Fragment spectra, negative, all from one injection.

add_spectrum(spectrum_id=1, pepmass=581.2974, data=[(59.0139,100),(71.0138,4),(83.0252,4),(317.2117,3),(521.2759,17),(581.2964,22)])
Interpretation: Best ion formula, uncertain: C30H45O11-. Estimated probability 0.84. CE 27.5.
Assigned peaks: 581.2964 C30H45O11- (precursor); 521.2759 C28H41O9- (C2H4O2 lost); 71.0138 C3H3O2-; 59.0139 C2H3O2-

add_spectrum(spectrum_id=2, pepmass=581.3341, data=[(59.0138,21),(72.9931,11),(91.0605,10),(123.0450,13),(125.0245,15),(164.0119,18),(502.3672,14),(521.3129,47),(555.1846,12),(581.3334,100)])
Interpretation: Formula candidates: C31H49O10- (72% of fragment height). Precursor loses C2H4O2 to 521.3129. Small ions: 125.0245 C6H5O3-, 123.0450 C7H7O2-, 72.9931 C2HO3-, 59.0138 C2H3O2-. CE 27.5.

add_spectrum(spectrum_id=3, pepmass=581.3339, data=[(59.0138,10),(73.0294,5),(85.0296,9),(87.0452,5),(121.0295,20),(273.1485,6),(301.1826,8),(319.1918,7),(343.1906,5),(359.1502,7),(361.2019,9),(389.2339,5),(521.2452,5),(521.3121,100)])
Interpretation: Best ion formula, uncertain: C31H49O10-. Class: Steroids and steroid derivatives. Estimated probability 0.85. CE 27.5.
Assigned peaks: 521.3121 C29H45O8- (C2H4O2 lost); 389.2339 C23H33O5-; 361.2019 C21H29O5-; 319.1918 C19H27O4-; 121.0295 C7H5O2-; 87.0452 C4H7O2-; 85.0296 C4H5O2-; 73.0294 C3H5O2-; 59.0138 C2H3O2-

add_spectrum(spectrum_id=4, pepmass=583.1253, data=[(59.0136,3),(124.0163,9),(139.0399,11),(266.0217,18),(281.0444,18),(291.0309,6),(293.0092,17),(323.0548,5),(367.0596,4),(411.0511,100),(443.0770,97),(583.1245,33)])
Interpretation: Best ion formula, uncertain: C32H23O11-. Estimated probability 0.54. CE 27.5.
Assigned peaks: 583.1245 C32H23O11- (precursor); 443.0770 C25H15O8-; 139.0399 C7H7O3-

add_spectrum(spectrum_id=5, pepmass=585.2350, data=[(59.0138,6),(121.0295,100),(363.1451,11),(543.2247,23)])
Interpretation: Ion C31H37O11-, likely [M-H]- of C31H38O11; structure open. Class: Prenol lipids. Estimated probability 0.83. CE 27.5.
Assigned peaks: 543.2247 C29H35O10- (C2H2O lost); 363.1451 C19H23O7-; 121.0295 C7H5O2-; 59.0138 C2H3O2-
Ranked candidates for C31H38O11 [M-H]-: Baccatin III, CC(=O)OC1C(=O)C2(C)C(O)CC3OCC3(OC(C)=O)C2C(OC(=O)c2ccccc2)C2(O)CC(O)C(C)=C1C2(C)C, p=15%; other, p=85%

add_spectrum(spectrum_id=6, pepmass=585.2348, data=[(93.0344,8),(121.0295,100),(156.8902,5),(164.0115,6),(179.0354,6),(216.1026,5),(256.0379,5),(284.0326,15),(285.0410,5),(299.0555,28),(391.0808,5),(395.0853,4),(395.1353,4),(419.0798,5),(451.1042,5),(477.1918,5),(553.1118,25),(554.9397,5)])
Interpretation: Best ion formula, uncertain: C31H37O11-. Estimated probability 0.79. CE 27.5.
Assigned peaks: 477.1918 C28H29O7-; 395.1353 C19H23O9-; 299.0555 C16H11O6-; 285.0410 C15H9O6-; 284.0326 C15H8O6-•; 179.0354 C9H7O4-; 121.0295 C7H5O2-; 93.0344 C6H5O-
Ranked candidates for C31H38O11 [M-H]-: Baccatin III, CC(=O)OC1C(=O)C2(C)C(O)CC3OCC3(OC(C)=O)C2C(OC(=O)c2ccccc2)C2(O)CC(O)C(C)=C1C2(C)C, p=34%; other, p=66%

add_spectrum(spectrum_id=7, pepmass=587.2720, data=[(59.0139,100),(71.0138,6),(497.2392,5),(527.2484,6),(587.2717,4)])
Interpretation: Small ions: 71.0138 C3H3O2-, 59.0139 C2H3O2-. CE 27.5.

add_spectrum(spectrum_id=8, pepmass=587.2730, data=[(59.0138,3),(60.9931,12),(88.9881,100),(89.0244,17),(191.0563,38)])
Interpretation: Formula candidates: C29H39N4O9- (100% of fragment height). Small ions: 89.0244 C3H5O3-. Commonly read as 89.0244 (lactate), though other structures fit. CE 27.5.

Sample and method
Study organism: Taxus wallichiana var. chinensis
MS platform: Q Exactive
Study: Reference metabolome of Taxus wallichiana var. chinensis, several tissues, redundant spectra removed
